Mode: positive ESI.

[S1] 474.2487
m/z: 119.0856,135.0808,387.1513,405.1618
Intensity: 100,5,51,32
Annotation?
Fragments with one fitting formula: 135.0808 C9H11O+, 119.0856 C9H11+. Formula: undetermined. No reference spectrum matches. RT = 5.0 min

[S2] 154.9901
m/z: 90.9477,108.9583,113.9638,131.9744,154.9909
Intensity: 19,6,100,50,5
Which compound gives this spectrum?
Likely inorganic or metal-containing ion. (p = 0.80). RT = 4.7 min

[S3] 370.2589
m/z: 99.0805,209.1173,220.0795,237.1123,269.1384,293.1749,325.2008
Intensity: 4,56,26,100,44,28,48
ann: C6H11O+,C12H17O3+,-,-,C14H21O5+,C17H25O4+,C18H29O5+
Best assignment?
Composition C20H36NO5+; not identified further. This scan alone may not settle the call. (p = 0.98). RT = 4.9 min.
Ranked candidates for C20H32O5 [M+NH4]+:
PGI2, CCCCCC(O)C=CC1C(O)CC2OC(=CCCCC(=O)O)CC21: 15%
Prostaglandin E2, CCCCCC(O)C=CC1C(O)CC(=O)C1CC=CCCCC(=O)O: 10%
CC(C)(C)OC(=O)OC12CC3CC(C1)CC(C(=O)OC(C)(C)C)(C3)C2: 3%
something else: 72%

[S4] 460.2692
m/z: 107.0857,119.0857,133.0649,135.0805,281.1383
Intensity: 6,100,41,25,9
ann: C8H11+,C9H11+,C9H9O+,C9H11O+,C14H18N4NaO+
Annotation?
Tentatively N=C(N)c1ccc(OCCCC2CCN(CCCOc3ccc(C(=N)N)cc3)CC2)cc1 (C25H35N5O2, [M+Na]+). This scan alone may not settle the call. (p = 0.59). RT = 4.6 min.
Ranked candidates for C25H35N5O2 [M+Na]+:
N=C(N)c1ccc(OCCCC2CCN(CCCOc3ccc(C(=N)N)cc3)CC2)cc1: 59%
something else: 41%

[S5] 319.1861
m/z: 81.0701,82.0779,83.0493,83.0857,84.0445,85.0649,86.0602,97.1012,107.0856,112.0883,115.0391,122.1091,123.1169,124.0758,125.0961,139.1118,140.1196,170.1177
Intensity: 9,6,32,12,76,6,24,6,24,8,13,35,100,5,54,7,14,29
ann: C6H9+,-,C5H7O+,C6H11+,-,C5H9O+,-,C7H13+,C8H11+,-,C5H7O3+,-,C9H15+,-,C8H13O+,C9H15O+,-,-
Which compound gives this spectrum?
Best ion formula, uncertain: C17H28NaO4+. This ion alone may not settle the call. (p = 0.63). RT = 4.5 min

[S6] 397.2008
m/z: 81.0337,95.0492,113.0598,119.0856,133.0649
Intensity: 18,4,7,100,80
ann: C5H5O+,C6H7O+,C6H9O2+,C9H11+,C9H9O+
Annotation?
Composition C24H29O5+; not identified further. This scan alone may not settle the call. (p = 0.91). RT = 4.8 min.
Ranked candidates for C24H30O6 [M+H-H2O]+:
Dimethyldibenzylidene sorbitol, Cc1ccc(C2OC3COC(c4ccc(C)c(C)c4)OC3C(C(O)CO)O2)cc1C: 17%
Cc1ccc(C)c(C2OC3COC(c4cc(C)ccc4C)OC3C(C(O)CO)O2)c1: 6%
something else: 77%

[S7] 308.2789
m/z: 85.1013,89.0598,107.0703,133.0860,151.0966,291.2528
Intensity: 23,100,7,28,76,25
ann: C6H13+,-,C4H11O3+,-,C6H15O4+,C16H35O4+
Identity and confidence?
[M+NH4]+ of C16H34O4; a weak lead is 2-[2-(2-decoxyethoxy)ethoxy]ethanol, CCCCCCCCCCOCCOCCOCCO or something close to it. Class: Organooxygen compounds. (p = 0.56). RT = 5.1 min.
Ranked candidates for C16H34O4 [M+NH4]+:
2-[2-(2-decoxyethoxy)ethoxy]ethanol, CCCCCCCCCCOCCOCCOCCO: 56%
2-[2-[2-(8-methylnonoxy)ethoxy]ethoxy]ethanol, CC(C)CCCCCCCOCCOCCOCCO: 11%
something else: 33%

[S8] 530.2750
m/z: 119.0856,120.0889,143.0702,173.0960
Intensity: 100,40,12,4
ann: C9H11+,-,C7H11O3+,C12H13O+
Best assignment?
Tentatively C=C(C)C(=O)OCC(O)COc1ccc(C(C)(C)c2ccc(OCC(O)COC(=O)C(=C)C)cc2)cc1 (C29H36O8, [M+NH4]+). Class: Benzene and substituted derivatives. (p = 0.68). RT = 5.1 min.
Ranked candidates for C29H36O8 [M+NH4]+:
C=C(C)C(=O)OCC(O)COc1ccc(C(C)(C)c2ccc(OCC(O)COC(=O)C(=C)C)cc2)cc1: 68%
CC=CC(=O)OCC(O)COc1ccc(C(C)(C)c2ccc(OCC(O)COC(=O)C=CC)cc2)cc1: 16%
C=C(C)C(=O)OC(C)(O)COc1ccc(C(C)(C)c2ccc(OCC(C)(O)OC(=O)C(=C)C)cc2)cc1: 5%
C=C(C)C(=O)OC(Oc1ccc(C(C)(C)c2ccc(OC(OC(=O)C(=C)C)C(C)O)cc2)cc1)C(C)O: 4%
something else: 7%

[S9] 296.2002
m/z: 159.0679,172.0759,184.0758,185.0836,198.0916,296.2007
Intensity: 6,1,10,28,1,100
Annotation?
Ranked ion formulas (unconfirmed): C20H26NO+ 0.89. If right, neutral C20H25NO, [M+H]+. Under C20H26NO+: peaks explained: 198.0916 C13H12NO+, 184.0758 C12H10NO+, 172.0759 C11H10NO+. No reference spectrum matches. RT = 4.8 min

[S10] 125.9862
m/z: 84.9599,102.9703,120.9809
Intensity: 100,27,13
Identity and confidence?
Probably not a sample metabolite as such: calcium adduct ion, CaC3H4NO2+. (p = 0.65). RT = 5.1 min

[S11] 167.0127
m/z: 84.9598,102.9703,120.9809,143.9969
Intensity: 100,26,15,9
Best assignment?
Likely inorganic or metal-containing ion. (p = 0.80). RT = 4.8 min

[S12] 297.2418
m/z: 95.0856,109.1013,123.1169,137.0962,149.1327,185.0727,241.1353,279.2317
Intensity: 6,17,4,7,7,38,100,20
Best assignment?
Likely formula C18H32O3 ([M+H]+, ion C18H33O3+). Much of the strong signal is not assigned to this ion. RT = 5.1 min

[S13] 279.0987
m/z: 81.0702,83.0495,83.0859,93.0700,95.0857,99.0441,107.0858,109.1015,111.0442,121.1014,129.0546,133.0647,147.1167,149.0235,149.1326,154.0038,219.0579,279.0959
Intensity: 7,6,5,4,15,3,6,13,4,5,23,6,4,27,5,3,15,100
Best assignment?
Fragments with one fitting formula: 121.1014 C9H13+, 111.0442 C6H7O2+, 109.1015 C8H13+, 107.0858 C8H11+, 99.0441 C5H7O2+, 95.0857 C7H11+, 93.0700 C7H9+, 83.0859 C6H11+, 83.0495 C5H7O+, 81.0702 C6H9+. Formula: undetermined. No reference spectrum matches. RT = 4.6 min

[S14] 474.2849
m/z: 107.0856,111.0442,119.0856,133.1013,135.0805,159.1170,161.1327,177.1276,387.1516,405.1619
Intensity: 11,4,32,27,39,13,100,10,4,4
ann: C8H11+,C6H7O2+,C9H11+,C10H13+,C9H11O+,C12H15+,C12H17+,C12H17O+,-,-
Best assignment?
Likely formula C27H36O6 ([M+NH4]+, ion C27H40NO6+). (p = 0.82). RT = 5.1 min

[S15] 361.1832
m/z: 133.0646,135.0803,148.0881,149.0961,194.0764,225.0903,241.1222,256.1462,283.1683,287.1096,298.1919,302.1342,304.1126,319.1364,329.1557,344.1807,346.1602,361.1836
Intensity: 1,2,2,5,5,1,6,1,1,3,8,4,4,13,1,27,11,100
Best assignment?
Precursor loses C3H6 to 319.1364. Ranked ion formulas (unconfirmed): C21H29O3S+ 0.86. Under C21H29O3S+: fragment formulas: 329.1557 C20H25O2S+, 319.1364 C18H23O3S+, 287.1096 C17H19O2S+, 283.1683 C19H23O2+, 241.1222 C16H17O2+, 225.0903 C15H13O2+, 149.0961 C10H13O+, 135.0803 C9H11O+, 133.0646 C9H9O+. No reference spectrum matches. RT = 4.7 min

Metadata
Organism or sample type: Homo sapiens
Acquired on: Q Exactive
Extract: methanol-water (1:1)
Clinical group: no disease reported
Material: tooth powder
Method: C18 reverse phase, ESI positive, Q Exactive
Data set: phase2 1000 teeth
